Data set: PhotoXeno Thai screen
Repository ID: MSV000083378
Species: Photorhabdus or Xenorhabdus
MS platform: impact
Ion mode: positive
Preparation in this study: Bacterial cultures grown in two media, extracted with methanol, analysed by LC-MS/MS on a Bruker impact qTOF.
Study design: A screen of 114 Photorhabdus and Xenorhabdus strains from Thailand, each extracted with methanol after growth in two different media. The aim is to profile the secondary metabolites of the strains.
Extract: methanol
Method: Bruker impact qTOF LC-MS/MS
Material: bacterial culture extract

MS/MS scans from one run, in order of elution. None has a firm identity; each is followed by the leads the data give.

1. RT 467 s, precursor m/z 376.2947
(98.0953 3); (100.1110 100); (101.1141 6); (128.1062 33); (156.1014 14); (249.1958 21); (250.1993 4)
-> Ion C22H38N3O2+, likely [M+H]+ of C22H37N3O2; structure open.
Ranked candidates for C22H37N3O2 [M+H]+: 0.15 CNC(CC(C)C)C(=O)N(C)C(CC(C)C)C(=O)NCCc1ccccc1 (in silico); 0.85 something else
Peak assignments: m/z 156.1014 C8H14NO2+; m/z 128.1062 C7H14NO+; m/z 100.1110 C6H14N+

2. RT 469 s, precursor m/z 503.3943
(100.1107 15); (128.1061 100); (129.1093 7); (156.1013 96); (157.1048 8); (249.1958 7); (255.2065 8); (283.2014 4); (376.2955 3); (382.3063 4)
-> Tentatively CNC(CC(C)C)C(=O)N(C)C(CC(C)C)C(=O)N(C)C(CC(C)C)C(=O)NCCc1ccccc1 or a related isomer (C29H50N4O3, [M+H]+).
Ranked candidates for C29H50N4O3 [M+H]+: 0.67 CNC(CC(C)C)C(=O)N(C)C(CC(C)C)C(=O)N(C)C(CC(C)C)C(=O)NCCc1ccccc1; 0.33 something else
Peak assignments: m/z 382.3063 C26H40NO+ (loss of C3H11N3O2); m/z 156.1013 C8H14NO2+; m/z 128.1061 C7H14NO+; m/z 100.1107 C6H14N+

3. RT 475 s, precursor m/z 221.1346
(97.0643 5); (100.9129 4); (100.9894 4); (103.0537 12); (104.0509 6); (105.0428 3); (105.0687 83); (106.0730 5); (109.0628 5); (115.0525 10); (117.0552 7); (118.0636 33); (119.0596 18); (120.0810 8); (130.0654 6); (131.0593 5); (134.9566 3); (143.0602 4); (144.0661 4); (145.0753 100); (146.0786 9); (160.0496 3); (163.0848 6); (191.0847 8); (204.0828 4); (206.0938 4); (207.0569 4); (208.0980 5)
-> Low-mass fragments fit 105.0687 C8H9+, 103.0537 C8H7+.

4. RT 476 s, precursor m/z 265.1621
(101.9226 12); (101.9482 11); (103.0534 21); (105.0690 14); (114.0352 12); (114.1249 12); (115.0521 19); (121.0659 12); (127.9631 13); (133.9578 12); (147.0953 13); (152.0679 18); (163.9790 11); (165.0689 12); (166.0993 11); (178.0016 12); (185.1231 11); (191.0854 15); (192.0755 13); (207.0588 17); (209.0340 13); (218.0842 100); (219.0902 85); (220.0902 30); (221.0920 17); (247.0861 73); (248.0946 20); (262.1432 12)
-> Low-mass fragments fit 105.0690 C8H9+, 103.0534 C8H7+.

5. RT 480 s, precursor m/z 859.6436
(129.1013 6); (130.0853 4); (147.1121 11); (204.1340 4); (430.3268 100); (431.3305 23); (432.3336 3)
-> Ion C44H87N6O10+, likely [2M+H]+ of C22H43N3O5; structure open. Another ion of the same compound would help confirm this.
Peak assignments: m/z 430.3268 C27H44NO3+; m/z 147.1121 C6H15N2O2+; m/z 130.0853 C6H12NO2+

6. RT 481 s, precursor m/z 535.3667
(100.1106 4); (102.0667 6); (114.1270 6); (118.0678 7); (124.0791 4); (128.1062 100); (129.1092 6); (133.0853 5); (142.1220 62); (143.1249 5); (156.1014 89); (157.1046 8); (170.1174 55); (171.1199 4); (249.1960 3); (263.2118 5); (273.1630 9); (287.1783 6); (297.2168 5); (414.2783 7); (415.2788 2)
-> Low-mass fragments fit 156.1014 C8H14NO2+, 142.1220 C8H16NO+, 128.1062 C7H14NO+, 114.1270 C7H16N+.

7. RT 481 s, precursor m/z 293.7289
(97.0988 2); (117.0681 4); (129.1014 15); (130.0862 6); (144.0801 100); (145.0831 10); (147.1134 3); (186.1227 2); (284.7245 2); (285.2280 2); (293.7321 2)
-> No confident match or formula.

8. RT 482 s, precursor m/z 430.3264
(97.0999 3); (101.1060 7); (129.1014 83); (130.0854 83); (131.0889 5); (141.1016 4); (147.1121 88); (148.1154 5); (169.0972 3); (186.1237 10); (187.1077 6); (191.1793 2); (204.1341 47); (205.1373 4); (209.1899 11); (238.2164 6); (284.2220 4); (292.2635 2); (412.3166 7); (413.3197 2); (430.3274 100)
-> Low-mass fragments fit 130.0854 C6H12NO2+, 101.1060 C5H13N2+. Candidate ion formulas, none certain: C22H44N3O5+ 0.21.

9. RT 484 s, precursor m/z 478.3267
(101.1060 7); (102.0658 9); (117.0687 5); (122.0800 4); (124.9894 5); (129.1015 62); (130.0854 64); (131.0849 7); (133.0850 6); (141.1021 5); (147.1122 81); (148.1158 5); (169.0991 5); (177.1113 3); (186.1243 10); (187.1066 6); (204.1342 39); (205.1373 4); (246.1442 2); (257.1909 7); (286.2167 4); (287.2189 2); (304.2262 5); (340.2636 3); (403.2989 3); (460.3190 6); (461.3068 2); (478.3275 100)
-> Low-mass fragments fit 169.0991 C13H13+, 133.0850 C6H13O3+, 131.0849 C10H11+, 130.0854 C6H12NO2+, 122.0800 C4H12NO3+, 117.0687 C9H9+, 101.1060 C5H13N2+. Candidate ion formulas, none certain: C26H44N3O5+ 0.11.

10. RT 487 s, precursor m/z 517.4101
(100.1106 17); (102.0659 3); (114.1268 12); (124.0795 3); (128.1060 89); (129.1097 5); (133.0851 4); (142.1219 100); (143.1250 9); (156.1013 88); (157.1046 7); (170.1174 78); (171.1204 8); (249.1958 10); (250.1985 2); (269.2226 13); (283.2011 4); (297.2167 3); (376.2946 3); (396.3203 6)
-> Low-mass fragments fit 156.1013 C8H14NO2+, 142.1219 C8H16NO+, 128.1060 C7H14NO+, 114.1268 C7H16N+, 100.1106 C6H14N+.

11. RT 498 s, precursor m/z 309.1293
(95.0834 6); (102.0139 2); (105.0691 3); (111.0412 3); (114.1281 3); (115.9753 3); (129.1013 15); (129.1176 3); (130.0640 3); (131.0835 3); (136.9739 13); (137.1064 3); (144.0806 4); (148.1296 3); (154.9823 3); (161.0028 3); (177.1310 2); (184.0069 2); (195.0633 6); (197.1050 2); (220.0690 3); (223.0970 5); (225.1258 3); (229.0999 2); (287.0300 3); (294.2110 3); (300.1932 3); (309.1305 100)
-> Low-mass fragments fit 130.0640 C9H8N+, 105.0691 C8H9+. Commonly read as 130.0640 (indole methylene), though other structures fit.

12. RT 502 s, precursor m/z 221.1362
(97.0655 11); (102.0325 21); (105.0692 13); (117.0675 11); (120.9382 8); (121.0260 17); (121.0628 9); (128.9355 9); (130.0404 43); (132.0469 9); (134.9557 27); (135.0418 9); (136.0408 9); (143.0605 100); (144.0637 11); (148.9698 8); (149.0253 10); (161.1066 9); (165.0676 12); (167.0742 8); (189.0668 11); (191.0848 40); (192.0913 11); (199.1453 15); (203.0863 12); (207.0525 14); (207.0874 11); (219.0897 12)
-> Low-mass fragments fit 105.0692 C8H9+.

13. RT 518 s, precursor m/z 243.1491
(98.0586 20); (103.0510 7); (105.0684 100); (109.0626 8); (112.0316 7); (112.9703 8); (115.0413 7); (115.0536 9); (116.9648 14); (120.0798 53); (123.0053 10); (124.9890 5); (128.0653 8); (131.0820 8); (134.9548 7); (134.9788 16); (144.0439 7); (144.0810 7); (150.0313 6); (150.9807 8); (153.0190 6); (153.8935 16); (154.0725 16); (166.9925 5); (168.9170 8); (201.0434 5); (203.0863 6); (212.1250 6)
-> Low-mass fragments fit 120.0798 C8H10N+, 115.0536 C9H7+, 105.0684 C8H9+. Commonly read as 120.0798 (phenylalanine immonium), though other structures fit. Candidate ion formulas, none certain: C15H19N2O+ 0.14.

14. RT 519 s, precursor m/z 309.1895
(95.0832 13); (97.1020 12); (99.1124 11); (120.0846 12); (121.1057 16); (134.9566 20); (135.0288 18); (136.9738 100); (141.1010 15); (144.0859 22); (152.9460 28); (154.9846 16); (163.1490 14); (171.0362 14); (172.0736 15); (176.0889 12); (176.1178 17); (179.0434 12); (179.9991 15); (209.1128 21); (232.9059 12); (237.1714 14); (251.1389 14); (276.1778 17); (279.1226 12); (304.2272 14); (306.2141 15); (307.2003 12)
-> Low-mass fragments fit 141.1010 C7H13N2O+.

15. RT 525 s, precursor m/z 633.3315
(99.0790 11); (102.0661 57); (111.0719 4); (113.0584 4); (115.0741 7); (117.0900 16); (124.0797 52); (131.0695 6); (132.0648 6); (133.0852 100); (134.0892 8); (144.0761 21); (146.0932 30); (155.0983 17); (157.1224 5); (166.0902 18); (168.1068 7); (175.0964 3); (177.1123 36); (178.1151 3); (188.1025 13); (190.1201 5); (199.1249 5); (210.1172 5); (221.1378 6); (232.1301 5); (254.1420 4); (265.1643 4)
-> Low-mass fragments fit 133.0852 C6H13O3+, 132.0648 C5H10NO3+, 131.0695 C6H11O3+, 117.0900 C6H13O2+. Commonly read as 133.0852 (polyethylene glycol unit), though other structures fit.

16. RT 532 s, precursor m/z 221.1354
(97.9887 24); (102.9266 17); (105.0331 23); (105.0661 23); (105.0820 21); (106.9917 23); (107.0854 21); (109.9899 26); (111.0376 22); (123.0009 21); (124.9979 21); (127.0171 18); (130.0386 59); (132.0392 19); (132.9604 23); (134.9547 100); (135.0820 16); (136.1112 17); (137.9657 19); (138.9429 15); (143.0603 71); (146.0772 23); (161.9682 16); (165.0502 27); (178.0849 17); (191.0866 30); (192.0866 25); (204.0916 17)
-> Low-mass fragments fit 107.0854 C8H11+.

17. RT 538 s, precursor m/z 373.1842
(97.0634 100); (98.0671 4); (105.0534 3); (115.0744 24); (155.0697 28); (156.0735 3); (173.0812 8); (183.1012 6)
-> Ion C18H29O8+, likely [M+H]+ of C18H28O8; structure open. Another ion of the same compound would help confirm this.
Peak assignments: m/z 155.0697 C8H11O3+; m/z 115.0744 C6H11O2+; m/z 97.0634 C6H9O+

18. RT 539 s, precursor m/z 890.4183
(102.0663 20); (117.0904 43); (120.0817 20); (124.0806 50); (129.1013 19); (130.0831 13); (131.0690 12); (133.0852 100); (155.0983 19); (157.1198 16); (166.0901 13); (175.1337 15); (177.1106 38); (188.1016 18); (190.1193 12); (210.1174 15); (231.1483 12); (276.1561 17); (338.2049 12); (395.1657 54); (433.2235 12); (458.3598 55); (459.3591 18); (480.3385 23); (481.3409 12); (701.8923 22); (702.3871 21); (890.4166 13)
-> Low-mass fragments fit 133.0852 C6H13O3+, 117.0904 C6H13O2+. Commonly read as 133.0852 (polyethylene glycol unit), though other structures fit.

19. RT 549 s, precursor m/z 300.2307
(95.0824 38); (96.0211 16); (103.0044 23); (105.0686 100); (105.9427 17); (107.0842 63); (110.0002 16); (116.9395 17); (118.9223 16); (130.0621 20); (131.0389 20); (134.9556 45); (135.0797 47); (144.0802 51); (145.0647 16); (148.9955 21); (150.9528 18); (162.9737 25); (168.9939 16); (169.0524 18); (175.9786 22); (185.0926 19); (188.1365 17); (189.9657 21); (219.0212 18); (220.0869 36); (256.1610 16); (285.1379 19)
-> Ion formula probably C20H30NO+. Much of the strong signal is not assigned to this ion.
